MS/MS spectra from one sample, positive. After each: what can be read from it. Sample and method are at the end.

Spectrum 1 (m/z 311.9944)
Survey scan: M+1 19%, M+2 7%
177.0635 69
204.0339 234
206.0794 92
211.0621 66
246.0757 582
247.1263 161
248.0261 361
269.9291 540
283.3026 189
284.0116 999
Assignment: Reads as inorganic or metal-containing ion. This scan alone may not settle the call. Estimated probability 0.78. It comes off at 4.7 min. Collision energy 35.

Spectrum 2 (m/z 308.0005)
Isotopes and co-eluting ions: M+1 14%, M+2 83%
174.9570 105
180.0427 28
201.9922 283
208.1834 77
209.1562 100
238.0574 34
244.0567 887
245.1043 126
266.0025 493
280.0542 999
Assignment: Reads as inorganic or metal-containing ion. This scan alone may not settle the call. Estimated probability 0.78. It comes off at 4.5 min. Collision energy 35.

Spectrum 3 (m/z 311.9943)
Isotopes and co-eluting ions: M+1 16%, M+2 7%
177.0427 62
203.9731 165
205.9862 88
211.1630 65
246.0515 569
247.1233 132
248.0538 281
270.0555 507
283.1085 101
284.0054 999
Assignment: Reads as metal adduct ion. This scan alone may not settle the call. Estimated probability 0.69. It comes off at 4.4 min. Collision energy 35.

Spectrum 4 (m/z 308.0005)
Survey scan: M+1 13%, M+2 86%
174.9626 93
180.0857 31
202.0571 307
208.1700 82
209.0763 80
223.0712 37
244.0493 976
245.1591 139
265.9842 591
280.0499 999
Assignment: Reads as inorganic or metal-containing ion. This scan alone may not settle the call. Estimated probability 0.78. It comes off at 4.6 min. Collision energy 35.

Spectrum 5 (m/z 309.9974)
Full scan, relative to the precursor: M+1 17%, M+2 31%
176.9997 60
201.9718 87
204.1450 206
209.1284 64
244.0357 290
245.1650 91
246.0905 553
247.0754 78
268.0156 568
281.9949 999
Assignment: Reads as inorganic or metal-containing ion. This scan alone may not settle the call. Estimated probability 0.78. It comes off at 4.7 min. Collision energy 35.

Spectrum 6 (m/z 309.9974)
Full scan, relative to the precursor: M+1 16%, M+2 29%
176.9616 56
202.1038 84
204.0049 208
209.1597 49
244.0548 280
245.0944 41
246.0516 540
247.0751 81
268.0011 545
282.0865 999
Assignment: Reads as inorganic or metal-containing ion. This scan alone may not settle the call. Estimated probability 0.78. It comes off at 4.5 min. Collision energy 35.

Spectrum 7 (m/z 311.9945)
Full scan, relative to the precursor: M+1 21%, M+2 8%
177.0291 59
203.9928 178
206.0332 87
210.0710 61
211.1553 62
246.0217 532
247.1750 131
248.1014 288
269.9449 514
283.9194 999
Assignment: Reads as metal adduct ion. This scan alone may not settle the call. Estimated probability 0.69. It comes off at 4.5 min. Collision energy 35.

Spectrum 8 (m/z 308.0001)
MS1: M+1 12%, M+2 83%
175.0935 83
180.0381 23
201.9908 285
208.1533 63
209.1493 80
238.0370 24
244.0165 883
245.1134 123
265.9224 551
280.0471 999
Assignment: Reads as inorganic or metal-containing ion. This scan alone may not settle the call. Estimated probability 0.78. It comes off at 4.5 min. Collision energy 35.

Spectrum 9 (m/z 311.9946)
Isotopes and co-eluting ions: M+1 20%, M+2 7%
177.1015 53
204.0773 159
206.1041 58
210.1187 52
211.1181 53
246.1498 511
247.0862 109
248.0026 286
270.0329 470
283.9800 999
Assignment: Reads as inorganic or metal-containing ion. This scan alone may not settle the call. Estimated probability 0.78. It comes off at 4.6 min. Collision energy 35.

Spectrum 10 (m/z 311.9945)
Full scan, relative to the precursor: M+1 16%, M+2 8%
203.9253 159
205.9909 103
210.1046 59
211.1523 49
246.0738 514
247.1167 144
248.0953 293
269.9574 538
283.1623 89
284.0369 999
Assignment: Reads as inorganic or metal-containing ion. This scan alone may not settle the call. Estimated probability 0.78. It comes off at 4.6 min. Collision energy 35.

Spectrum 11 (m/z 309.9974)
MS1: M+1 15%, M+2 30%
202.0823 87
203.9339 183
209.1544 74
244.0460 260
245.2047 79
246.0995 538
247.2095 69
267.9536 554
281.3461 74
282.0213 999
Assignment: Reads as inorganic or metal-containing ion. This scan alone may not settle the call. Estimated probability 0.78. It comes off at 4.6 min. Collision energy 35.

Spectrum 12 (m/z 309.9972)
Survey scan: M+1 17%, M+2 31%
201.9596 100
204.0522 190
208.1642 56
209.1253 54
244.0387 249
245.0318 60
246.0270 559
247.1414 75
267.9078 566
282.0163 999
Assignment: Reads as inorganic or metal-containing ion. This scan alone may not settle the call. Estimated probability 0.78. It comes off at 4.4 min. Collision energy 35.

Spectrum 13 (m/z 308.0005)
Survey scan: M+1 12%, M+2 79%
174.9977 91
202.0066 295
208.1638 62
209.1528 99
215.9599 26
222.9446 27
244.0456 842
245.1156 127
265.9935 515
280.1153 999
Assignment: Reads as inorganic or metal-containing ion. This scan alone may not settle the call. Estimated probability 0.78. It comes off at 4.7 min. Collision energy 35.

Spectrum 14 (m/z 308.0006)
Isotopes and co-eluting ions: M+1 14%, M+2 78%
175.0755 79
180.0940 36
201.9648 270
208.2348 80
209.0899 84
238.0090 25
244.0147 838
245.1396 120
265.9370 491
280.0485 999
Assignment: Reads as inorganic or metal-containing ion. This scan alone may not settle the call. Estimated probability 0.78. It comes off at 4.8 min. Collision energy 35.

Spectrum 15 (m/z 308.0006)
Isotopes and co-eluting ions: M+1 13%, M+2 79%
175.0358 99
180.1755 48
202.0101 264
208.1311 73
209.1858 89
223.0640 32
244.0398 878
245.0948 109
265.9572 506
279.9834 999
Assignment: Reads as inorganic or metal-containing ion. This scan alone may not settle the call. Estimated probability 0.78. It comes off at 4.7 min. Collision energy 35.

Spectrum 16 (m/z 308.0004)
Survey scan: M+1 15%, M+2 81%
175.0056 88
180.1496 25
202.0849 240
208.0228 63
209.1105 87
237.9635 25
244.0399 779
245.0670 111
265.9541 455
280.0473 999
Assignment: Reads as inorganic or metal-containing ion. This scan alone may not settle the call. Estimated probability 0.78. It comes off at 4.8 min. Collision energy 35.

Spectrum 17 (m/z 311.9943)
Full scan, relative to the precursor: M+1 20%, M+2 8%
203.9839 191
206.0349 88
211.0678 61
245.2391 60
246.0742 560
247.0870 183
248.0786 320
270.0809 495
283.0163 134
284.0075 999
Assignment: Reads as metal adduct ion. This scan alone may not settle the call. Estimated probability 0.69. It comes off at 4.5 min. Collision energy 35.

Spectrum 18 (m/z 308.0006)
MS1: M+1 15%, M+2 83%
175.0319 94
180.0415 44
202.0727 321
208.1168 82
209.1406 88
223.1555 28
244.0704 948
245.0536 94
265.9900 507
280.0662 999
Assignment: Reads as inorganic or metal-containing ion. This scan alone may not settle the call. Estimated probability 0.78. It comes off at 4.6 min. Collision energy 35.

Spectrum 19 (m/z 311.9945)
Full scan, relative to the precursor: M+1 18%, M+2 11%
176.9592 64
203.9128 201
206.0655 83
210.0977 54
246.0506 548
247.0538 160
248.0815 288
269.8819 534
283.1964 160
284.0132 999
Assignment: Reads as inorganic or metal-containing ion. This scan alone may not settle the call. Estimated probability 0.78. It comes off at 4.8 min. Collision energy 35.

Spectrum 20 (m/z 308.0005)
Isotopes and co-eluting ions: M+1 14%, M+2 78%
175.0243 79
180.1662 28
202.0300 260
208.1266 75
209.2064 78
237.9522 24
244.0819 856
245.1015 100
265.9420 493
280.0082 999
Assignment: Reads as inorganic or metal-containing ion. This scan alone may not settle the call. Estimated probability 0.78. It comes off at 4.7 min. Collision energy 35.

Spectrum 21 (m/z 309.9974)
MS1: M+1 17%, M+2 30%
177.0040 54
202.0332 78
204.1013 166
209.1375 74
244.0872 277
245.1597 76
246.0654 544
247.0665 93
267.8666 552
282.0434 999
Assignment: Reads as inorganic or metal-containing ion. This scan alone may not settle the call. Estimated probability 0.78. It comes off at 4.7 min. Collision energy 35.

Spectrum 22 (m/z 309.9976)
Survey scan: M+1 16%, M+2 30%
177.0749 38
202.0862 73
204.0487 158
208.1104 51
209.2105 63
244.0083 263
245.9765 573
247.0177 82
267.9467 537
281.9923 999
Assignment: Reads as inorganic or metal-containing ion. This scan alone may not settle the call. Estimated probability 0.78. It comes off at 4.5 min. Collision energy 35.

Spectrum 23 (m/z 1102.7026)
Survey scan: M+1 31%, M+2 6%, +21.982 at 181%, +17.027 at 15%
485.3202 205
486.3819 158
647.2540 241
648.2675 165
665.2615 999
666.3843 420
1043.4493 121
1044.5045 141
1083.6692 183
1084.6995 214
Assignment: Tentatively Aureobasidin A, CCC(C)C1NC(=O)C2CCCN2C(=O)C(Cc2ccccc2)N(C)C(=O)C(Cc2ccccc2)NC(=O)C(C(C)C)N(C)C(=O)C(C(C)CC)OC(=O)C(C(C)(C)O)N(C)C(=O)C(CC(C)C)NC(=O)C(C(C)C)N(C)C1=O or a related isomer (C60H92N8O11, [M+H]+). What was isolated is the M+1 isotope of that ion. Estimated probability 0.52. It comes off at 4.7 min. Collision energy 35.

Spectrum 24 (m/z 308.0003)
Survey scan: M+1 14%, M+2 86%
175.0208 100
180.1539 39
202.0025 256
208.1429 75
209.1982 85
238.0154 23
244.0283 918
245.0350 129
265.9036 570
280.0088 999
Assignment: Reads as inorganic or metal-containing ion. This scan alone may not settle the call. Estimated probability 0.78. It comes off at 4.4 min. Collision energy 35.

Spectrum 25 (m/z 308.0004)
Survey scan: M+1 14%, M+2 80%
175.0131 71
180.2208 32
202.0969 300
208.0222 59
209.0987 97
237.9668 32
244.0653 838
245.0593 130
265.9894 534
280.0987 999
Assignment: Reads as inorganic or metal-containing ion. This scan alone may not settle the call. Estimated probability 0.78. It comes off at 4.6 min. Collision energy 35.

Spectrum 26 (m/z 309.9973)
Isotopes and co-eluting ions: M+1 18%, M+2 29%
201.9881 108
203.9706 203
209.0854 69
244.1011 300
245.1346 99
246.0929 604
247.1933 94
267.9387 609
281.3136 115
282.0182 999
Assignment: Reads as inorganic or metal-containing ion. This scan alone may not settle the call. Estimated probability 0.78. It comes off at 4.8 min. Collision energy 35.

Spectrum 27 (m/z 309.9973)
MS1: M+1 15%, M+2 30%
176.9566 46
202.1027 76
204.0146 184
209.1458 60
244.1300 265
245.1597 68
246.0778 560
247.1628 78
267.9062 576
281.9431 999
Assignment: Reads as inorganic or metal-containing ion. This scan alone may not settle the call. Estimated probability 0.78. It comes off at 4.5 min. Collision energy 35.

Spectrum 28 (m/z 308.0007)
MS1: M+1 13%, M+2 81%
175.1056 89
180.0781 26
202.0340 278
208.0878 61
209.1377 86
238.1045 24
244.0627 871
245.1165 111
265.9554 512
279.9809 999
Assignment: Reads as inorganic or metal-containing ion. This scan alone may not settle the call. Estimated probability 0.78. It comes off at 4.5 min. Collision energy 35.

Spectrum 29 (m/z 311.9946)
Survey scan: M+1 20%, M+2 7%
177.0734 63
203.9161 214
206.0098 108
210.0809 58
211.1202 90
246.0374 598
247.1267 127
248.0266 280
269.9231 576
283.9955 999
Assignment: Reads as inorganic or metal-containing ion. This scan alone may not settle the call. Estimated probability 0.78. It comes off at 4.7 min. Collision energy 35.

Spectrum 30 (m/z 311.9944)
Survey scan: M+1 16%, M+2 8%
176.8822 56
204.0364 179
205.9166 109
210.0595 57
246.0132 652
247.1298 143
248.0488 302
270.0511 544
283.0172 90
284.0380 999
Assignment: Reads as inorganic or metal-containing ion. This scan alone may not settle the call. Estimated probability 0.78. It comes off at 4.8 min. Collision energy 35.

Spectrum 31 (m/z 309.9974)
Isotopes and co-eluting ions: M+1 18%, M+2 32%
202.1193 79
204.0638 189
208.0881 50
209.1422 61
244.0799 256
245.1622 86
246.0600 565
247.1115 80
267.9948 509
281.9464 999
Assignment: Reads as inorganic or metal-containing ion. This scan alone may not settle the call. Estimated probability 0.78. It comes off at 4.8 min. Collision energy 35.

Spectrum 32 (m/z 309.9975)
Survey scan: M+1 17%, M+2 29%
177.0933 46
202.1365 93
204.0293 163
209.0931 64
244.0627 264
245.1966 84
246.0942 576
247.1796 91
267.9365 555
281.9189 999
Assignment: Reads as inorganic or metal-containing ion. This scan alone may not settle the call. Estimated probability 0.78. It comes off at 4.6 min. Collision energy 35.

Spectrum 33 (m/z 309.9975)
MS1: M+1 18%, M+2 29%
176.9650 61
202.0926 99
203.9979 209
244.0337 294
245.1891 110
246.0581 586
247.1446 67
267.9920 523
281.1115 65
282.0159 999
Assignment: Reads as inorganic or metal-containing ion. This scan alone may not settle the call. Estimated probability 0.78. It comes off at 4.7 min. Collision energy 35.

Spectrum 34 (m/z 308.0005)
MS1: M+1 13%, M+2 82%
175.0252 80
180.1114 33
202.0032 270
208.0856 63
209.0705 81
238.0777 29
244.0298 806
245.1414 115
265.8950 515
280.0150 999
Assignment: Reads as inorganic or metal-containing ion. This scan alone may not settle the call. Estimated probability 0.78. It comes off at 4.6 min. Collision energy 35.

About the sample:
Organism listed for the study: Brassica oleracea var. capitata
MS platform: LTQ-FT (Thermo Fisher Scientific)
Sample: organism: Brassica oleracea var. capitata; tissue: leaf; cultivar: YR Tenkuu
Project: Comparison of leaf metabolites among cabbage varieties
